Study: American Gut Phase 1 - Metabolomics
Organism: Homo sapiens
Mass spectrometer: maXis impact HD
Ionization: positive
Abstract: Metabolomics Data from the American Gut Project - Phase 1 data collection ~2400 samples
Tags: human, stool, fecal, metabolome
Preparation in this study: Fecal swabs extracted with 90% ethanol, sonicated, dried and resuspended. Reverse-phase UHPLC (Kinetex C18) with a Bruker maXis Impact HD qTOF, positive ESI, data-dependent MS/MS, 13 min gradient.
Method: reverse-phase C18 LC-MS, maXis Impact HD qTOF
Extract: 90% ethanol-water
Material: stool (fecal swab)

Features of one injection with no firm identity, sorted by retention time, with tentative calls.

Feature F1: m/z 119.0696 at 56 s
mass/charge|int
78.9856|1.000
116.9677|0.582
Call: Ion formula probably C5H11O3+. This scan alone may not settle the call.

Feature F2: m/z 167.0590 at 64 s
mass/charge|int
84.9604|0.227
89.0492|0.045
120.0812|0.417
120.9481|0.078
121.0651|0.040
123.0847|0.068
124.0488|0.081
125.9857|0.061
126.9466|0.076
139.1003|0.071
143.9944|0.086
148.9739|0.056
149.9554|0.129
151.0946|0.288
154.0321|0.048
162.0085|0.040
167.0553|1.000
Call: Low-mass fragments fit 121.0651 C8H9O+.

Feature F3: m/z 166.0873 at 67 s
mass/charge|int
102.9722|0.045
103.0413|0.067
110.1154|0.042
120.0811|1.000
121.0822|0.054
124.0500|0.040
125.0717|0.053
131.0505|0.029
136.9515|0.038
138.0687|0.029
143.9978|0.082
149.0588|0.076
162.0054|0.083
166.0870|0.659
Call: [M+H]+ of C9H11NO2, probably Phenylalanine, NC(Cc1ccccc1)C(=O)O. Class: Carboxylic acids and derivatives. This scan alone may not settle the call.
Fragment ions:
- m/z 166.0870 C9H12NO2+ precursor
- m/z 149.0588 C9H9O2+
- m/z 120.0811 C8H10N+ phenylalanine immonium
Chance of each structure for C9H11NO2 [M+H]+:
- Phenylalanine, NC(Cc1ccccc1)C(=O)O: 0.90
- not listed: 0.10

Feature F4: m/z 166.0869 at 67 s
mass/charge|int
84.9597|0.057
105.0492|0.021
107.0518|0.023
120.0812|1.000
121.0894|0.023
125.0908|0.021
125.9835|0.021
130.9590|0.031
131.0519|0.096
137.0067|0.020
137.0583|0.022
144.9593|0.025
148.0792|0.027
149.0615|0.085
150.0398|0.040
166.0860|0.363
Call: [M+H]+ of C9H11NO2, probably Phenylalanine, NC(Cc1ccccc1)C(=O)O. This scan alone may not settle the call.
Fragment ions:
- m/z 166.0860 C9H12NO2+ precursor
- m/z 120.0812 C8H10N+ phenylalanine immonium
Chance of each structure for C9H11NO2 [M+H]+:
- Phenylalanine, NC(Cc1ccccc1)C(=O)O: 0.77
- not listed: 0.23

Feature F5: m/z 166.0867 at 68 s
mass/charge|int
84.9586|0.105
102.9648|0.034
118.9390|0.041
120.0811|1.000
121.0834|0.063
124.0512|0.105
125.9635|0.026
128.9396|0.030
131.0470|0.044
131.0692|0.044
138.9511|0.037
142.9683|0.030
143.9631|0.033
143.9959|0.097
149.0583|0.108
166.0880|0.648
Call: Losses from the precursor: CH2O2 to 120.0811. Low-mass fragments fit 120.0811 C8H10N+. Candidate ion formulas, none certain: C9H12NO2+ (score 0.80, explains 31%). Top candidate: [M+H]+ of C9H11NO2.

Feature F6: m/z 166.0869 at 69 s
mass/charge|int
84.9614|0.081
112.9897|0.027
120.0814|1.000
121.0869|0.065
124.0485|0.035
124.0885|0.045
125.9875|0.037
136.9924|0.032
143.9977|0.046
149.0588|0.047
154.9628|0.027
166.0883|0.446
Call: Ion C9H12NO2+, likely [M+H]+ of C9H11NO2; structure open. This scan alone may not settle the call.
Fragment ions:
- m/z 149.0588 C9H9O2+
- m/z 120.0814 C8H10N+
Chance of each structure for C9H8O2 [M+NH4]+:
- Cinnamic acid, O=C(O)C=Cc1ccccc1: 0.10
- not listed: 0.90

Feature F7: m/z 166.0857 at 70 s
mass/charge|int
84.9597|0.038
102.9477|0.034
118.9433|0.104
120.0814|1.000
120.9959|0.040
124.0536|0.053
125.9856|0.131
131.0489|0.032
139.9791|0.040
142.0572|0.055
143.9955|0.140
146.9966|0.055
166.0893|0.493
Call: Ion C9H12NO2+, likely [M+H]+ of C9H11NO2; structure open. This scan alone may not settle the call.
Fragment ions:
- m/z 120.0814 C8H10N+
Chance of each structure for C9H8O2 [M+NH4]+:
- Cinnamic acid, O=C(O)C=Cc1ccccc1: 0.10
- not listed: 0.90

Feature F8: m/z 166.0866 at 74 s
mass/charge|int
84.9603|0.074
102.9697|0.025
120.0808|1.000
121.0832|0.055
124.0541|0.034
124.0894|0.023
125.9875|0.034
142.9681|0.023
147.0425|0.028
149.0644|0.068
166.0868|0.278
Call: Ion C9H12NO2+, likely [M+H]+ of C9H11NO2; structure open. This scan alone may not settle the call.
Fragment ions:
- m/z 166.0868 C9H12NO2+ precursor
- m/z 120.0808 C8H10N+
Chance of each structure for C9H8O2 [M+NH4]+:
- Cinnamic acid, O=C(O)C=Cc1ccccc1: 0.10
- not listed: 0.90

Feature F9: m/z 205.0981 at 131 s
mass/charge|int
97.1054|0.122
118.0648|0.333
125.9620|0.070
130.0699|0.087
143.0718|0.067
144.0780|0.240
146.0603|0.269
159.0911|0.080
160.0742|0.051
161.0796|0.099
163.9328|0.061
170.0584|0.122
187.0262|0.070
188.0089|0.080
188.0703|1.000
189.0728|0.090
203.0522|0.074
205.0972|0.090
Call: [M+H]+ of C11H12N2O2, probably Tryptophan, NC(Cc1c[nH]c2ccccc12)C(=O)O. Class: Indoles and derivatives. This scan alone may not settle the call.
Fragment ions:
- m/z 205.0972 C11H13N2O2+ precursor
- m/z 188.0703 C11H10NO2+
- m/z 159.0911 C10H11N2+ tryptophan immonium
- m/z 146.0603 C9H8NO+
- m/z 118.0648 C8H8N+ from *c1c[nH]c2ccccc12
Chance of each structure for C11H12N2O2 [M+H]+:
- Tryptophan, NC(Cc1c[nH]c2ccccc12)C(=O)O: 0.86
- not listed: 0.14

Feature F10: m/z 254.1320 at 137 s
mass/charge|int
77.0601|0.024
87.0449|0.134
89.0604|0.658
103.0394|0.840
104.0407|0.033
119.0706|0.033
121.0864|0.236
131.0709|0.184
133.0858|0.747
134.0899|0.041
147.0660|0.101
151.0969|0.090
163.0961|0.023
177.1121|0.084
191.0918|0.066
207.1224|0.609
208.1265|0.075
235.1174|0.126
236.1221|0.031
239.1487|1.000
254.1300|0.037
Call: Unassigned.

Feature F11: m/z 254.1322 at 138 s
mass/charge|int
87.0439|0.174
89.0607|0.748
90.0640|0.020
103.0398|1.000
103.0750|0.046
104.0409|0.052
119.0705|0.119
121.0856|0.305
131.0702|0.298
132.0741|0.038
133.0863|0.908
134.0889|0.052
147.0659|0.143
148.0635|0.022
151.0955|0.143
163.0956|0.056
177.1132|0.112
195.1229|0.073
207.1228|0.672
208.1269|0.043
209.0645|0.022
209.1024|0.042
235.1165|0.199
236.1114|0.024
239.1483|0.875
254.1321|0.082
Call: Reads as magnesium adduct ion (MgC8H21N3O3Na+).

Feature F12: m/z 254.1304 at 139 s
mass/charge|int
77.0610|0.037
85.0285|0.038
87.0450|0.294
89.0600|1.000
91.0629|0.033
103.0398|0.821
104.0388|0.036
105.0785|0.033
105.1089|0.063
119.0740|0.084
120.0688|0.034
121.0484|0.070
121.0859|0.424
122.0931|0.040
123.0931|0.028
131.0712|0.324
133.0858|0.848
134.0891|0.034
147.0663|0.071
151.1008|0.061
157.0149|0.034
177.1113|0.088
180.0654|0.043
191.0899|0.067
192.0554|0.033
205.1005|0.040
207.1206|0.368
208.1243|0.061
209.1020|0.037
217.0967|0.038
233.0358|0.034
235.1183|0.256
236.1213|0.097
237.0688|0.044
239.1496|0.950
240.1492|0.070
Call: No confident match or formula.

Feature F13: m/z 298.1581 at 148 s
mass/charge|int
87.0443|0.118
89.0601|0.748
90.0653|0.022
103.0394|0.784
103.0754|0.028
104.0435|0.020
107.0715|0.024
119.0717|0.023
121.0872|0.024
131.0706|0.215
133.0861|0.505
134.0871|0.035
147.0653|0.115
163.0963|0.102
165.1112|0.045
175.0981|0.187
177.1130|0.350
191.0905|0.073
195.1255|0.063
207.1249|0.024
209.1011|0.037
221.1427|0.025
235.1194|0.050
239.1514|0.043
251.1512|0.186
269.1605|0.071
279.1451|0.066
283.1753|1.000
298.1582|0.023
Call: Low-mass fragments fit 89.0601 C4H9O2+, 87.0443 C4H7O2+.

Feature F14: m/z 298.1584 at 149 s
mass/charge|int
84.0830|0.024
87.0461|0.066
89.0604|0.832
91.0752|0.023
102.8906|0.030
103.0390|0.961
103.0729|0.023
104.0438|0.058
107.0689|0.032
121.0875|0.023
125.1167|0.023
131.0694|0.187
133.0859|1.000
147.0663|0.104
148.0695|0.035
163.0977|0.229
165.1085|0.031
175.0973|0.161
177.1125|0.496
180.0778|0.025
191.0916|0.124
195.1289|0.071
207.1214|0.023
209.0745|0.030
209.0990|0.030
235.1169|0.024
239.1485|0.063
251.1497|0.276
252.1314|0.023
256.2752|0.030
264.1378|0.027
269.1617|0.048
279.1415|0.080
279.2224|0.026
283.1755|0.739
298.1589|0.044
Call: Low-mass fragments fit 89.0604 C4H9O2+.

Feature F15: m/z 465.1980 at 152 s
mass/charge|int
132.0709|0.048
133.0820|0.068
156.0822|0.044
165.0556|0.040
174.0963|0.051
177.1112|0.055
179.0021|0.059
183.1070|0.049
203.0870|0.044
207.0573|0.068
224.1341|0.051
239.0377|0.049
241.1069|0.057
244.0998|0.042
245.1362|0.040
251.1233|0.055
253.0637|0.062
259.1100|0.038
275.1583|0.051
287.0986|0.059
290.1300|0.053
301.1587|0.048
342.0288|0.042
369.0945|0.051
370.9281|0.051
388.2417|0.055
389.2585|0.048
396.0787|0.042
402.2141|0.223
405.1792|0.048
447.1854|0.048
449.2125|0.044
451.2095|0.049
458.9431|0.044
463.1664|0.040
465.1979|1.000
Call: Ion formula probably C21H29N4O8+. This scan alone may not settle the call.
